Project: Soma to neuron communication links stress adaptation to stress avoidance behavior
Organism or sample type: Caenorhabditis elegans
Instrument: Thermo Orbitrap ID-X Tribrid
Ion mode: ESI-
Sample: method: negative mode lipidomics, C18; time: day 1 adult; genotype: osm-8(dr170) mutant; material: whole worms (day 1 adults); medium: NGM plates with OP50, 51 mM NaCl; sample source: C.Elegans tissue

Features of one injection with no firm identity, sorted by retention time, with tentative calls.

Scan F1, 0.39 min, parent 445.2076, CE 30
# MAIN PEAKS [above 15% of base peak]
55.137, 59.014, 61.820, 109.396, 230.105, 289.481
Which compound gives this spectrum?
Ion formula probably C21H33O10-. This scan alone may not settle the call. Much of the strong signal is not assigned to this ion. The spectrum may be mixed.

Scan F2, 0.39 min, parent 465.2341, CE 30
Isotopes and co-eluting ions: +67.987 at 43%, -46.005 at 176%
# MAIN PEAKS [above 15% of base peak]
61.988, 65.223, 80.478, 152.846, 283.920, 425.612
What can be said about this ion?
Ion formula probably C21H37O11-. Another ion of the same compound would help confirm this. Much of the strong signal is not assigned to this ion.

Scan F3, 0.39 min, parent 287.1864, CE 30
# MAIN PEAKS [above 15% of base peak]
59.014 [C2H3O2-], 227.975
# OTHER PEAKS [below 15%]
71.013 [C3H3O2-]
Annotation?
Ion formula probably C15H27O5-. Confidence 0.63. The spectrum may be mixed.
Chance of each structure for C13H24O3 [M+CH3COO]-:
  CC1CCC(C(C)C)C2(C1)OCC(CO)O2, p=13%
  something else, p=87%

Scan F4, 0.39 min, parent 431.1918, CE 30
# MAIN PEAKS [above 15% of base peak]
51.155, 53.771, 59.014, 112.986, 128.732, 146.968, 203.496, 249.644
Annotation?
Ion formula probably C20H31O10-. Much of the strong signal is not assigned to this ion. The spectrum may be mixed.

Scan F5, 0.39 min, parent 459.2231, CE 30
# MAIN PEAKS [above 15% of base peak]
59.014 [C2H3O2-], 61.597, 95.492
Annotation?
Ion formula probably C22H35O10-. This scan alone may not settle the call. Confidence 0.89. The spectrum may be mixed.

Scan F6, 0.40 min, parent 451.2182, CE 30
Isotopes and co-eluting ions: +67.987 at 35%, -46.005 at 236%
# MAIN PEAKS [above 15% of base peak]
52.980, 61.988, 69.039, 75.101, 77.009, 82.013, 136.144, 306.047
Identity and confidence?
Ion formula probably C20H35O11-. Another ion of the same compound would help confirm this. Much of the strong signal is not assigned to this ion.

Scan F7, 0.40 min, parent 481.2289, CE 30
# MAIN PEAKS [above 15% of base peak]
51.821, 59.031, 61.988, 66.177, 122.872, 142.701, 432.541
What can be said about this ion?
Ion formula probably C21H37O12-. Another ion of the same compound would help confirm this. Much of the strong signal is not assigned to this ion. The spectrum may be mixed.

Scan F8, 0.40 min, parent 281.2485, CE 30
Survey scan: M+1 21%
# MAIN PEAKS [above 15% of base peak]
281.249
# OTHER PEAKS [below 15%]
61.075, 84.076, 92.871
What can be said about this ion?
Ion formula probably C18H33O2-.

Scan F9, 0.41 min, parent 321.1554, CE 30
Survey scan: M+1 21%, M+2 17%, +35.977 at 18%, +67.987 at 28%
# MAIN PEAKS [above 15% of base peak]
59.014 [C2H3O2-], 61.988, 113.061 [C6H9O2-]
What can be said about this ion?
Ion formula C14H25O8-; adduct and structure open. This scan alone may not settle the call. Confidence 0.94.

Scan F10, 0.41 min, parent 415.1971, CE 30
# MAIN PEAKS [above 15% of base peak]
59.014 [C2H3O2-], 74.501
Annotation?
Ion formula C20H31O9-; adduct and structure open. This scan alone may not settle the call. Confidence 0.94. The spectrum may be mixed.

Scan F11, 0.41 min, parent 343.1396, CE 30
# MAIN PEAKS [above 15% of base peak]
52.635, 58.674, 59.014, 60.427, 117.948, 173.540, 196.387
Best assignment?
Ion formula C16H23O8-; adduct and structure open. This scan alone may not settle the call. Much of the strong signal is not assigned to this ion. The spectrum may be mixed.

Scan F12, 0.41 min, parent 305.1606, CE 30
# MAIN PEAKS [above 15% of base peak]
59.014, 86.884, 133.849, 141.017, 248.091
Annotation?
Ion formula probably C14H25O7-. This scan alone may not settle the call. Much of the strong signal is not assigned to this ion. The spectrum may be mixed.

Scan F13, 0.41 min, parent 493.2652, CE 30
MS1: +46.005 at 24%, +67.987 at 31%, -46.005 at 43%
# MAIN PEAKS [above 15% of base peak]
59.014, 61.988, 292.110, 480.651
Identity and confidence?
Ion formula probably C23H41O11-. Another ion of the same compound would help confirm this. Much of the strong signal is not assigned to this ion.

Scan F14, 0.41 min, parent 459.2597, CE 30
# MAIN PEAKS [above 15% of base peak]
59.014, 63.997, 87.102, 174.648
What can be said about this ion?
Ion formula probably C23H39O9-. This scan alone may not settle the call. The spectrum may be mixed.

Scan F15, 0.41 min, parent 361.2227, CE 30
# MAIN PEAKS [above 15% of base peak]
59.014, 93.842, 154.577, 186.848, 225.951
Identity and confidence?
Ion formula C18H33O7-; adduct and structure open. Much of the strong signal is not assigned to this ion. The spectrum may be mixed.
